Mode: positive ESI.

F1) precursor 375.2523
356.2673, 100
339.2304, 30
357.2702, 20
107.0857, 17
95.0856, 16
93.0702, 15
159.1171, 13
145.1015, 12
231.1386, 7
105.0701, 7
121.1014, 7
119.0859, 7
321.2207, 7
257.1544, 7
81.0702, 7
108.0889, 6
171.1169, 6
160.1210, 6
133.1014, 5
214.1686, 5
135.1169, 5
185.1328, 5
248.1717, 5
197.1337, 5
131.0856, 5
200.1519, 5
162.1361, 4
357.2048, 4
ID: Best ion formula, uncertain: C23H35O4+. This scan alone may not settle the call. Retention 255 s.

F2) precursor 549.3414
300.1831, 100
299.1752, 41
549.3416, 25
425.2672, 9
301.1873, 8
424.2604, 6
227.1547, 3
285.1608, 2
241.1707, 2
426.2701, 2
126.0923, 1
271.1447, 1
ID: Best ion formula, uncertain: C32H45N4O4+. This scan alone may not settle the call. Retention 256 s.
Peak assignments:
549.3416 = C32H45N4O4+ (precursor)
424.2604 = C25H34N3O3+
300.1831 = C18H24N2O2+•
299.1752 = C18H23N2O2+

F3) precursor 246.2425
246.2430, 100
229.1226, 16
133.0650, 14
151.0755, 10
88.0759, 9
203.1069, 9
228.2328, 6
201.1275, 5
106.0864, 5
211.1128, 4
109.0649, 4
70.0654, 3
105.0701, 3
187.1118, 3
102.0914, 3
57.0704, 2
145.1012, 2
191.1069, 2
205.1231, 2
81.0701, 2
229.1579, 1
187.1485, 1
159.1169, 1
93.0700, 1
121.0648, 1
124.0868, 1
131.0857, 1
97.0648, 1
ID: Ion formula C14H32NO2+; adduct and structure open. Retention 256 s.

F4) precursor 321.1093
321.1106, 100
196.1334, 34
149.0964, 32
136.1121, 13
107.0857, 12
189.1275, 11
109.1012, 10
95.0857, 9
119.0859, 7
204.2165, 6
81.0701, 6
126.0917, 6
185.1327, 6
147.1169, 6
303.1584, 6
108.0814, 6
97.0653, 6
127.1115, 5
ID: Best ion formula, uncertain: C18H18NaO4+. This scan alone may not settle the call. Retention 257 s.
Possible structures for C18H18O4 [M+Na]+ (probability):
0.21 metochalcone, COc1ccc(C=CC(=O)c2ccc(OC)cc2OC)cc1
0.03 5,7-dimethoxy-8-methyl-2-phenyl-2,3-dihydrochromen-4-one, COc1cc(OC)c2c(c1C)OC(c1ccccc1)CC2=O
0.76 something else
Peak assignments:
321.1106 = C18H18NaO4+ (precursor)
185.1327 = C14H17+
149.0964 = C10H13O+
147.1169 = C11H15+
119.0859 = C9H11+
109.1012 = C8H13+
107.0857 = C8H11+
97.0653 = C6H9O+
95.0857 = C7H11+
81.0701 = C6H9+

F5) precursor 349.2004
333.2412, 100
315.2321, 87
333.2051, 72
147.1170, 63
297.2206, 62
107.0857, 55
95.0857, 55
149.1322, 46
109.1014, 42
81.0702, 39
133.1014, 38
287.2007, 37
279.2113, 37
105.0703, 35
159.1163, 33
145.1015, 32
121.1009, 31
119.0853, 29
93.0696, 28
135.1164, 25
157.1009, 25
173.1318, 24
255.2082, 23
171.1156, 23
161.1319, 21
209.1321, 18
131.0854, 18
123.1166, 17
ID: Best ion formula, uncertain: C20H29O5+. Retention 258 s.
Peak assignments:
287.2007 = C19H27O2+
173.1318 = C13H17+
161.1319 = C12H17+
159.1163 = C12H15+
157.1009 = C12H13+
149.1322 = C11H17+
147.1170 = C11H15+
145.1015 = C11H13+
135.1164 = C10H15+
133.1014 = C10H13+
131.0854 = C10H11+
123.1166 = C9H15+
121.1009 = C9H13+
119.0853 = C9H11+
109.1014 = C8H13+
107.0857 = C8H11+
105.0703 = C8H9+
95.0857 = C7H11+
93.0696 = C7H9+
81.0702 = C6H9+

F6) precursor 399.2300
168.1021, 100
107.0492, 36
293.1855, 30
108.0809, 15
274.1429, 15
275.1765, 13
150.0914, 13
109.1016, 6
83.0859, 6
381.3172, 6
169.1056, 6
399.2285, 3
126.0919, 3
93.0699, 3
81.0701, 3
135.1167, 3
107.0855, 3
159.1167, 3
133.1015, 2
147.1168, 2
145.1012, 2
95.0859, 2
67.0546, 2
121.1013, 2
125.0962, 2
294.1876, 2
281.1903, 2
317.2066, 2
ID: C23H31N2O4+; most likely C23H30N2O4 as [M+H]+. No structure assigned. Retention 259 s.
Peak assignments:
399.2285 = C23H31N2O4+ (precursor)
293.1855 = C16H25N2O3+
275.1765 = C16H23N2O2+
274.1429 = C16H20NO3+
168.1021 = C9H14NO2+
150.0914 = C9H12NO+
109.1016 = C8H13+
108.0809 = C7H10N+
107.0492 = C7H7O+
83.0859 = C6H11+

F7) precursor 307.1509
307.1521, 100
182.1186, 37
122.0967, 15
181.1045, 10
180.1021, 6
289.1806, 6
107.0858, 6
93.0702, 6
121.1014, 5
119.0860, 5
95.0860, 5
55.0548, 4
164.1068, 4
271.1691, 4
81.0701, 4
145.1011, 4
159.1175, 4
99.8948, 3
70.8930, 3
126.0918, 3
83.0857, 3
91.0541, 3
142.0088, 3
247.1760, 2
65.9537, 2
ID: By mass alone: 145.1011 C11H13+, 126.0918 C7H12NO+, 121.1014 C9H13+, 119.0860 C9H11+, 107.0858 C8H11+, 95.0860 C7H11+, 93.0702 C7H9+, 91.0541 C7H7+, 83.0857 C6H11+, 81.0701 C6H9+, 55.0548 C4H7+. Retention 259 s.

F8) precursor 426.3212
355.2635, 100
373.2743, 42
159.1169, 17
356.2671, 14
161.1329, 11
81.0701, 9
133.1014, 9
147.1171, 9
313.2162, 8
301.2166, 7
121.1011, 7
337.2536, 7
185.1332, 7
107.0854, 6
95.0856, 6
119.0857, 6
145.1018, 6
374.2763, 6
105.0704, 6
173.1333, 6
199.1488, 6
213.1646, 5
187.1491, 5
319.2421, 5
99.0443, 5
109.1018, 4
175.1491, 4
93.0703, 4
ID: [M+NH4]+ of C24H40O5, probably Muricholic acid, CC(CCC(=O)O)C1CCC2C3C(O)C(O)C4CC(O)CCC4(C)C3CCC12C. Likely class: Steroids and steroid derivatives. Retention 259 s.
Possible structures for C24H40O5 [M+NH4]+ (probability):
0.72 Muricholic acid, CC(CCC(=O)O)C1CCC2C3C(O)C(O)C4CC(O)CCC4(C)C3CCC12C
0.05 CC(CCC(=O)O)C1CCC2C3C(O)CC4CC(O)CCC4(C)C3C(O)CC12C
0.23 something else
Peak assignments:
373.2743 = C24H37O3+
355.2635 = C24H35O2+
337.2536 = C24H33O+
313.2162 = C21H29O2+
213.1646 = C16H21+
199.1488 = C15H19+
187.1491 = C14H19+
185.1332 = C14H17+
175.1491 = C13H19+
173.1333 = C13H17+
161.1329 = C12H17+
159.1169 = C12H15+
147.1171 = C11H15+
145.1018 = C11H13+
133.1014 = C10H13+
121.1011 = C9H13+
119.0857 = C9H11+
109.1018 = C8H13+
107.0854 = C8H11+
105.0704 = C8H9+
99.0443 = C5H7O2+
95.0856 = C7H11+
93.0703 = C7H9+
81.0701 = C6H9+

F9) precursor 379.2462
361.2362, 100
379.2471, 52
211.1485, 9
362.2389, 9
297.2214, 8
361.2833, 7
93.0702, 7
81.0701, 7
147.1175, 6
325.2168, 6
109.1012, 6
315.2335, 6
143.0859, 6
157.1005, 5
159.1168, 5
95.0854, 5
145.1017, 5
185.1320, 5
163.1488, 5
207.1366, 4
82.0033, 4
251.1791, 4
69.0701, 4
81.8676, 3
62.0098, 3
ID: Best ion formula, uncertain: C20H36NaO5+. This scan alone may not settle the call. Retention 260 s.
Peak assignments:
379.2471 = C20H36NaO5+ (precursor)
361.2362 = C20H34NaO4+
207.1366 = C11H20NaO2+
185.1320 = C14H17+
163.1488 = C12H19+
159.1168 = C12H15+
157.1005 = C12H13+
147.1175 = C11H15+
145.1017 = C11H13+
143.0859 = C11H11+
109.1012 = C8H13+
95.0854 = C7H11+
93.0702 = C7H9+
81.0701 = C6H9+

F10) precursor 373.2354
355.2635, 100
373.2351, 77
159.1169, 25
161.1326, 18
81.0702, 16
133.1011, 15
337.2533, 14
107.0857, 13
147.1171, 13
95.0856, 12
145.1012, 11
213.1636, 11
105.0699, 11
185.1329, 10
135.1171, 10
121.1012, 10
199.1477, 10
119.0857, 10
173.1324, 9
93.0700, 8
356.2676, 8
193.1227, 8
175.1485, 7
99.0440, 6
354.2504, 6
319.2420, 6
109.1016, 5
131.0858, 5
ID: Best ion formula, uncertain: C21H34NaO4+. Retention 260 s.
Possible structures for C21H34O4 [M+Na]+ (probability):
0.38 Tetrahydrocorticosterone, CC12CC(O)C3C(CCC4CC(O)CCC43C)C1CCC2C(=O)CO
0.62 something else
Peak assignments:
373.2351 = C21H34NaO4+ (precursor)
213.1636 = C16H21+
199.1477 = C15H19+
193.1227 = C12H17O2+
185.1329 = C14H17+
175.1485 = C13H19+
173.1324 = C13H17+
161.1326 = C12H17+
159.1169 = C12H15+
147.1171 = C11H15+
145.1012 = C11H13+
135.1171 = C10H15+
133.1011 = C10H13+
131.0858 = C10H11+
121.1012 = C9H13+
119.0857 = C9H11+
109.1016 = C8H13+
107.0857 = C8H11+
105.0699 = C8H9+
99.0440 = C5H7O2+
95.0856 = C7H11+
93.0700 = C7H9+
81.0702 = C6H9+

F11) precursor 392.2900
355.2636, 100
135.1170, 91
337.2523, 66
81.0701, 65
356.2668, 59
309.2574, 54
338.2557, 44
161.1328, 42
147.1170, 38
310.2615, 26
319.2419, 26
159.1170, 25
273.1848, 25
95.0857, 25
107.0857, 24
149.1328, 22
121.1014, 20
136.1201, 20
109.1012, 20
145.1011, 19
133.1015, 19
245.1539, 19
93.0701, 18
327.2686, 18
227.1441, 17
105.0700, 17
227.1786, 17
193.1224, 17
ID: By mass alone: 161.1328 C12H17+, 159.1170 C12H15+, 149.1328 C11H17+, 147.1170 C11H15+, 145.1011 C11H13+, 135.1170 C10H15+, 133.1015 C10H13+, 121.1014 C9H13+, 109.1012 C8H13+, 107.0857 C8H11+, 105.0700 C8H9+, 95.0857 C7H11+, 93.0701 C7H9+, 81.0701 C6H9+. Tentative formulas, best first: C22H38N3O3+, score 0.20. Retention 261 s.

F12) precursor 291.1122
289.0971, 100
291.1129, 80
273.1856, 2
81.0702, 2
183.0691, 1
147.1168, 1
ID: Best ion formula, uncertain: C18H15N2O2+. This scan alone may not settle the call. Retention 262 s.

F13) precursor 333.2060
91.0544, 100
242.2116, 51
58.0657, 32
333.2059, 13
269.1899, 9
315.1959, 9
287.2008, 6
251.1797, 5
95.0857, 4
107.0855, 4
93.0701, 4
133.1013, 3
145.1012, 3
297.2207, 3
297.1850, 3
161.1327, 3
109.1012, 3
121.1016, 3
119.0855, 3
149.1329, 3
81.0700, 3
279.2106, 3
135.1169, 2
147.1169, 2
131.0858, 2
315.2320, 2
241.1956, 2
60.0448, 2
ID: C20H29O4+; most likely C20H28O4 as [M+H]+. No structure assigned. Retention 264 s.
Peak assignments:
333.2059 = C20H29O4+ (precursor)
315.1959 = C20H27O3+
287.2008 = C19H27O2+
269.1899 = C19H25O+
251.1797 = C19H23+
95.0857 = C7H11+
91.0544 = C7H7+

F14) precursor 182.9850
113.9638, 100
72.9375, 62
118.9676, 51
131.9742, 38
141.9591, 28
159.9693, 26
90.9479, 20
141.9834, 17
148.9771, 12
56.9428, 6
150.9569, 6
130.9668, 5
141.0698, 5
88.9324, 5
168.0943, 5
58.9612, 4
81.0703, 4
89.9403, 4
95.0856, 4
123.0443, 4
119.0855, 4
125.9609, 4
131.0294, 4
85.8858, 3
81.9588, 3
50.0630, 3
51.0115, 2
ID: Reads as inorganic or metal-containing ion. Retention 267 s.

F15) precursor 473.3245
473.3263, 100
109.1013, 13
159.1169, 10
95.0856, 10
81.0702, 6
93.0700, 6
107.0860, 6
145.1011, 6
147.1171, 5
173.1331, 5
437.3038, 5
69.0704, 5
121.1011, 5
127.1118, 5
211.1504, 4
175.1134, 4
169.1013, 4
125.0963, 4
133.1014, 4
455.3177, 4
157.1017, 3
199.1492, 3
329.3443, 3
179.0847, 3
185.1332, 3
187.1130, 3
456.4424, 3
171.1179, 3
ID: Losses from the precursor: 2 H2O to 437.3038. By mass alone: 173.1331 C13H17+, 171.1179 C13H15+, 169.1013 C13H13+, 159.1169 C12H15+, 157.1017 C12H13+, 147.1171 C11H15+, 145.1011 C11H13+, 133.1014 C10H13+, 125.0963 C8H13O+, 121.1011 C9H13+, 109.1013 C8H13+, 107.0860 C8H11+, 95.0856 C7H11+, 93.0700 C7H9+, 81.0702 C6H9+, 69.0704 C5H9+. Retention 268 s.

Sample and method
Species: Rattus norvegicus
MS platform: Q Exactive
Preparation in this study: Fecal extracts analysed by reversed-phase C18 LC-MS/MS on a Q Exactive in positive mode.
Treatment: control diet
Setting: normal light-dark cycle
Material: feces
Project: ONR Primary - Rat - fecal
MassIVE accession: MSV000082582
